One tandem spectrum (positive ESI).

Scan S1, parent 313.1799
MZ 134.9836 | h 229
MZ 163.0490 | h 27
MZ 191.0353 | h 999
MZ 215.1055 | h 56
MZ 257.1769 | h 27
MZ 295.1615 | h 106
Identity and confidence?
Ion formula C20H25O3+; adduct and structure open. A better scan would help confirm this. Much of the strong signal is not assigned to this ion. Observed at 14.2 min.

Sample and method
Source: Homo sapiens
MS platform: LTQ Orbitrap Velos
Study design: Primary human lung fibroblasts were infected with recombinant MERS coronavirus (icMERS-CoV) or mock-infected, and cells were collected over a 0 to 48 h time course for lipidomics. The design compares infected with time-matched mock cells, with five replicates per condition.
Run details: material: primary lung fibroblasts; method: lipidomics LC-MS/MS, positive mode, HSS T3, LTQ Orbitrap Velos; treatment: mock infection (no virus); time: 48 h
Study: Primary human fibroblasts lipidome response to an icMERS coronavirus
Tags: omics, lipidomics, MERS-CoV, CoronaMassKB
